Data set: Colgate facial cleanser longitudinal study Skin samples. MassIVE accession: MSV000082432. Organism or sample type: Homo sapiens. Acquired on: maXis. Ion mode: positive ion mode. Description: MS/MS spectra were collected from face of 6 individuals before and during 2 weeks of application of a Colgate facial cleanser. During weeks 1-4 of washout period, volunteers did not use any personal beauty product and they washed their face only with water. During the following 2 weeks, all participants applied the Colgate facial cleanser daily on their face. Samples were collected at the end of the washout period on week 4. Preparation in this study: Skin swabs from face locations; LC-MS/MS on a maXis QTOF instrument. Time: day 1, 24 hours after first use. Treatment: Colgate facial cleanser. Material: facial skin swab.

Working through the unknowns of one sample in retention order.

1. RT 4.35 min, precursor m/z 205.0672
(99.0064,100)|(205.0697,68) = precursor|(175.0227,49)|(115.0760,12)|(144.1083,8)|(173.0639,8)|(179.0701,6)|(117.0171,6) = C4H5O4+|(187.0690,5)|(143.1090,4)|(187.0980,4)|(141.0950,4)|(132.0813,4)|(159.1131,3)
Best ion formula, uncertain: C6H14NaO6+. Another ion of the same compound would help confirm this.

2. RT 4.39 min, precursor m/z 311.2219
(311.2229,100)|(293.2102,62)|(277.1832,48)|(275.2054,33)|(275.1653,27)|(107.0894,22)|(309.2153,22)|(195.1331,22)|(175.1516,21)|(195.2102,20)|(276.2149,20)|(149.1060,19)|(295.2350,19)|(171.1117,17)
Best ion formula, uncertain: C18H31O4+. Much of the strong signal is not assigned to this ion.

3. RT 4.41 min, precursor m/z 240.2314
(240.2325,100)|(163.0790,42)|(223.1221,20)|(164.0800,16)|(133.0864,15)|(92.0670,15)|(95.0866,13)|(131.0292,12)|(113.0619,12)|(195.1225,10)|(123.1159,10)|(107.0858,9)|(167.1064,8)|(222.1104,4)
Best ion formula, uncertain: C15H30NO+. Possibly formed in the source. Much of the strong signal is not assigned to this ion.

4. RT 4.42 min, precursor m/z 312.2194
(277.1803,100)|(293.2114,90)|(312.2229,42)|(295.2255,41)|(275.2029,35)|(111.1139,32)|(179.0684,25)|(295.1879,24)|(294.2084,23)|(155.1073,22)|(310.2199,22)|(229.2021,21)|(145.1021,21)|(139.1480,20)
Neutral losses: H2O to 294.2084. Small ions: 155.1073 C9H15O2+, 139.1480 C10H19+. Formula: undetermined. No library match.

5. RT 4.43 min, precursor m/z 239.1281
(163.0758,100) = C10H11O2+|(131.0318,28)|(223.1706,25)|(95.0865,21) = C7H11+|(133.1041,20)|(113.0600,16) = C6H9O2+|(157.0483,15) = C7H9O4+|(105.0322,12) = C7H5O+|(125.0979,12)|(223.1316,12)|(149.0426,10)|(225.0441,9)|(167.0641,9)|(99.0104,8)
C13H19O4+; most likely C13H18O4 as [M+H]+. No structure assigned. This scan alone may not settle the call.
Possible structures for C13H18O4 [M+H]+ (probability): 1-(2-hydroxypropoxy)propan-2-yl benzoate, CC(O)COCC(C)OC(=O)c1ccccc1: 16%; 1-(1-hydroxypropan-2-yloxy)propan-2-yl benzoate, CC(CO)OCC(C)OC(=O)c1ccccc1: 7%; 2-(2-hydroxypropoxy)propyl benzoate, CC(O)COC(C)COC(=O)c1ccccc1: 7%; 3-(3-hydroxypropoxy)propyl benzoate, O=C(OCCCOCCCO)c1ccccc1: 5%; 2-(1-hydroxypropan-2-yloxy)propyl benzoate, CC(CO)OC(C)COC(=O)c1ccccc1: 4%; something else: 61%

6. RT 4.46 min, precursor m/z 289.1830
(271.1721,100) = C15H27O2S+|(289.1840,19) = precursor|(272.1780,15)|(255.1593,15)|(111.0828,9)|(189.1602,8)|(93.0714,6)|(253.1581,6)|(227.1313,5)|(273.1746,5)|(181.1251,5)|(147.1151,4)|(119.0888,3)|(120.0825,3)
C15H29O3S+; most likely C15H28O3S as [M+H]+. No structure assigned. This scan alone may not settle the call.

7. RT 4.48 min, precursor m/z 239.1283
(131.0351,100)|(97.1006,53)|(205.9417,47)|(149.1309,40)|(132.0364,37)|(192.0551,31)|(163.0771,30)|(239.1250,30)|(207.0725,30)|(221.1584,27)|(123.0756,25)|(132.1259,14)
Best ion formula, uncertain: C13H19O4+. This scan alone may not settle the call. Much of the strong signal is not assigned to this ion.

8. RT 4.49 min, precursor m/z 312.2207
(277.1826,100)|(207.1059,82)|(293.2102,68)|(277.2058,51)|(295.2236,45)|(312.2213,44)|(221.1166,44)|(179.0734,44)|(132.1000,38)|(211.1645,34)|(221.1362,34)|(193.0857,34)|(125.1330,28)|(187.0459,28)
Neutral losses: H2O + NH3 to 277.1826. Small ions: 125.1330 C9H17+. Formula: undetermined. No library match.

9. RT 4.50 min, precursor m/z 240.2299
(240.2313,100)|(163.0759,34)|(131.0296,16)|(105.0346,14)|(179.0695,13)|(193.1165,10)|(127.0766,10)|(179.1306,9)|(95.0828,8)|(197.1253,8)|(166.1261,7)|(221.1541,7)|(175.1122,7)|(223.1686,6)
Best ion formula, uncertain: C15H30NO+. This scan alone may not settle the call.

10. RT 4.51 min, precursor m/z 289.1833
(271.1736,100) = C15H27O2S+|(272.1764,30)|(289.1866,21)|(189.1625,10) = C14H21+|(273.2419,8)|(93.0751,6)|(111.0793,5) = C7H11O+|(251.1984,5)|(125.1003,5)|(253.1784,5) = C15H25O3+|(109.1014,5) = C8H13+|(209.1914,4) = C14H25O+|(83.0871,4)|(255.1632,4)
Best ion formula, uncertain: C15H29O3S+. This scan alone may not settle the call.
Possible structures for C15H28O3S [M+H]+ (probability): CCCCCCCC1(O)CC2CCCC(C1)S2(=O)=O: 13%; CCCCCCCCC1(O)CC2CCC(C1)S2(=O)=O: 10%; CC(C)CSCC(O)C1CCOC2(CCOCC2)C1: 3%; something else: 74%

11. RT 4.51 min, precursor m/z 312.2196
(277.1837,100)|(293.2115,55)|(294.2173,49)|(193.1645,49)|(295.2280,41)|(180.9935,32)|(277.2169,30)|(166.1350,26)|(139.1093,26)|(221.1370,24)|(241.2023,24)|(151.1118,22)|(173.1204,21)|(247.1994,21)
Neutral losses: H2O + NH3 to 277.1837. Formula: undetermined. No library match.

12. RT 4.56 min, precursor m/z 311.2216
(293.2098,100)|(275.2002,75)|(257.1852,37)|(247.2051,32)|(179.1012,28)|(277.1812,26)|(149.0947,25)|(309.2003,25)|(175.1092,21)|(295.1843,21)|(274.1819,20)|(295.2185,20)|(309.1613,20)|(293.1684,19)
C18H31O4+; most likely C18H30O4 as [M+H]+. No structure assigned. Much of the strong signal is not assigned to this ion.

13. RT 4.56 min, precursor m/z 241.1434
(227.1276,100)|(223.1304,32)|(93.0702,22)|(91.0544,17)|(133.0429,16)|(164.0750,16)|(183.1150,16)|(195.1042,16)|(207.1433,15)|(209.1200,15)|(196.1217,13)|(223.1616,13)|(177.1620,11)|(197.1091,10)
Best ion formula, uncertain: C13H21O4+. This scan alone may not settle the call.

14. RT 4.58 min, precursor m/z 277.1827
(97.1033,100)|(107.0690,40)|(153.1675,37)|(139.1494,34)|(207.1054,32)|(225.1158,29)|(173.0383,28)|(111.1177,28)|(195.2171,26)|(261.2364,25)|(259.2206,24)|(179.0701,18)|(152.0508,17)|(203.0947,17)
Best ion formula, uncertain: C14H29O3S+. Much of the strong signal is not assigned to this ion.

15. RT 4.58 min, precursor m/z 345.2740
(226.2173,100) = C14H28NO+|(345.2733,71) = precursor|(227.2170,18)|(291.1898,15)|(191.1110,9)|(201.0965,8)|(129.0525,8)|(171.1014,7) = C9H15O3+|(237.7535,7)|(256.0758,7)|(251.1976,6) = C11H27N2O4+|(305.1304,6)|(137.1307,6)|(163.0723,6) = C5H11N2O4+
Best ion formula, uncertain: C18H37N2O4+.
Possible structures for C18H36N2O4 [M+H]+ (probability): CCCCCCCCCCCC(=O)NCCN(CCO)CC(=O)O: 26%; N-[2-[2-(2-amino-2-oxoethoxy)ethoxy]ethyl]dodecanamide, CCCCCCCCCCCC(=O)NCCOCCOCC(N)=O: 3%; something else: 71%

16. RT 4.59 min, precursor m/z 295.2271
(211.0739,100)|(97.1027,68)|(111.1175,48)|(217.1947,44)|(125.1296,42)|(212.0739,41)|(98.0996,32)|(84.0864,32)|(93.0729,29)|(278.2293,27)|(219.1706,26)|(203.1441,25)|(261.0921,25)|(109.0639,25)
Best ion formula, uncertain: C18H31O3+. Much of the strong signal is not assigned to this ion.

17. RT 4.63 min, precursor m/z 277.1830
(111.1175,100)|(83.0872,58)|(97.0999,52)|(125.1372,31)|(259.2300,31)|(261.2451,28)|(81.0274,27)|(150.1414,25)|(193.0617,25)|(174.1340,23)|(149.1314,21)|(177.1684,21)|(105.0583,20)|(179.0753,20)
Best ion formula, uncertain: C14H29O3S+. This scan alone may not settle the call.

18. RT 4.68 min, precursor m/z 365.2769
(365.2772,100) = precursor|(307.2710,12) = C17H36N2NaO+|(240.2377,4)|(262.2104,3)|(308.2729,3)|(126.0537,3)|(303.2439,2)|(263.2255,2)|(127.0550,2) = C10H7+|(207.1384,2)|(164.1036,1) = C8H15NNaO+|(264.2314,1)|(241.2373,1)|(363.2166,1)
Likely Lauramidopropyl betaine, CCCCCCCCCCCC(=O)NCCC[N+](C)(C)CC(=O)[O-] or a close isomer (C19H38N2O3, [M+Na]+). This scan alone may not settle the call.
Possible structures for C19H38N2O3 [M+Na]+ (probability): Lauramidopropyl betaine, CCCCCCCCCCCC(=O)NCCC[N+](C)(C)CC(=O)[O-]: 87%; N-[3-(4-oxidomorpholin-4-ium-4-yl)propyl]dodecanamide, CCCCCCCCCCCC(=O)NCCC[N+]1([O-])CCOCC1: 3%; something else: 10%

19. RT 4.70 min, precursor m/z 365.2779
(365.2774,100) = precursor|(307.2733,16)|(263.2148,8)|(262.2116,7) = C15H29NNaO+|(240.2355,6)|(126.0533,6) = C4H9NNaO2+|(205.1405,3)|(213.2208,2) = C14H29O+|(189.1281,2) = C13H17O+|(347.3061,2)|(167.0685,1) = C7H12NaO3+|(241.2401,1)|(308.2599,1) = C19H34NO2+|(162.0973,1)
Likely Lauramidopropyl betaine, CCCCCCCCCCCC(=O)NCCC[N+](C)(C)CC(=O)[O-] or a close isomer (C19H38N2O3, [M+Na]+).
Possible structures for C19H38N2O3 [M+Na]+ (probability): Lauramidopropyl betaine, CCCCCCCCCCCC(=O)NCCC[N+](C)(C)CC(=O)[O-]: 88%; something else: 12%

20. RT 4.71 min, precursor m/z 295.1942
(111.1176,100) = C8H15+|(177.1653,70)|(97.1001,70) = C7H13+|(83.0856,53) = C6H11+|(277.2170,45)|(165.0591,35) = C6H13O3S+|(179.0756,28)|(171.1148,23)|(193.0909,20)|(207.1057,17) = C9H19O3S+|(137.0894,17)|(102.9193,16)|(135.1151,16)|(163.1105,16) = C11H15O+
Best ion formula, uncertain: C14H31O4S+. This scan alone may not settle the call.
Possible structures for C14H30O4S [M+H]+ (probability): sodium-tetradecyl-sulfate, CCCCC(CC)CCC(CC(C)C)OS(=O)(=O)O: 17%; 2-hydroxytetradecane-7-sulfonic acid, CCCCCCCC(CCCCC(C)O)S(=O)(=O)O: 4%; 10-hydroxytetradecane-6-sulfonic acid, CCCCCC(CCCC(O)CCCC)S(=O)(=O)O: 4%; 7-hydroxytetradecane-5-sulfonic acid, CCCCCCCC(O)CC(CCCC)S(=O)(=O)O: 4%; 4-hydroxytetradecane-7-sulfonic acid, CCCCCCCC(CCC(O)CCC)S(=O)(=O)O: 3%; something else: 68%

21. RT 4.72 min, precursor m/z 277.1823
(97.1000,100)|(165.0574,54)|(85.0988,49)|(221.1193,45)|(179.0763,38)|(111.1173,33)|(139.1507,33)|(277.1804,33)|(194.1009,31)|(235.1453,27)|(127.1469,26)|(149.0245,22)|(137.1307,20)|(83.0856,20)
Best ion formula, uncertain: C14H29O3S+. Much of the strong signal is not assigned to this ion.

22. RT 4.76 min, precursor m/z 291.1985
(273.1870,100) = C15H29O2S+|(291.1974,26) = precursor|(274.1905,14)|(245.1921,5) = C14H29OS+|(275.1870,4)|(109.1009,2)
C15H31O3S+; most likely C15H30O3S as [M+H]+. No structure assigned.

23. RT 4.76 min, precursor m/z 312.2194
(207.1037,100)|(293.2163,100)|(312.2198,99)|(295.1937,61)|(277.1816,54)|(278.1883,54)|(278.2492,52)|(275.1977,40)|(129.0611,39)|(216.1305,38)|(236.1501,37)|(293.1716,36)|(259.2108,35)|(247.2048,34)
Best ion formula, uncertain: C14H34NO4S+. Another ion of the same compound would help confirm this. Much of the strong signal is not assigned to this ion.

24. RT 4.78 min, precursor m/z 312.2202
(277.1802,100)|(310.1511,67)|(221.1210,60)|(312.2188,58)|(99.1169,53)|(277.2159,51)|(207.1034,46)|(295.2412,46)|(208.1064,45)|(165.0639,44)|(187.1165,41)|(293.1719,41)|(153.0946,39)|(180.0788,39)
Best ion formula, uncertain: C14H34NO4S+. Another ion of the same compound would help confirm this. Much of the strong signal is not assigned to this ion.

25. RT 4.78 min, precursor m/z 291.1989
(273.1887,100) = C15H29O2S+|(291.1978,21) = precursor|(274.1913,21)|(95.0868,9)|(111.1164,5) = C8H15+|(179.0722,5) = C7H15O3S+|(121.1033,5)|(167.1147,4)|(257.1697,4)|(211.1483,4)|(193.1252,4)|(275.2591,3)|(275.1683,3)|(125.0094,3)
C15H31O3S+; most likely C15H30O3S as [M+H]+. No structure assigned.

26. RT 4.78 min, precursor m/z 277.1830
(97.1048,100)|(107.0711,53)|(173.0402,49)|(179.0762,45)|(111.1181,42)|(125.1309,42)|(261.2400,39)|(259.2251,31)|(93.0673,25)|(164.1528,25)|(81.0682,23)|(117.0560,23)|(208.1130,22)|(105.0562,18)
Best ion formula, uncertain: C14H29O3S+. This scan alone may not settle the call. Much of the strong signal is not assigned to this ion.

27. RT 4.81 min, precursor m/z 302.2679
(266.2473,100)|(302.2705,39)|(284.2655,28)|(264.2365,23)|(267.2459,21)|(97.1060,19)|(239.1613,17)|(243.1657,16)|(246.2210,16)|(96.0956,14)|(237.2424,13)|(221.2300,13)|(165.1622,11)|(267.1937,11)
Best ion formula, uncertain: C17H36NO3+.

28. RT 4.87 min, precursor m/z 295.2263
(177.1632,100) = C13H21+|(277.2191,18)|(195.1734,13) = C13H23O+|(125.0966,12) = C8H13O+|(201.1596,10)|(275.2011,8)|(111.1189,7)|(189.1103,6)|(93.0702,6) = C7H9+|(279.2360,6)|(295.2224,6)|(111.0824,6)|(293.2084,6)|(178.1665,5)
C18H31O3+; most likely C18H30O3 as [M+H]+. No structure assigned.

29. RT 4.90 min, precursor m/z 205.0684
(99.0040,100) = C2H4NaO3+|(205.0662,40) = precursor|(175.0188,24)|(163.1167,8)
Best ion formula, uncertain: C6H14NaO6+.
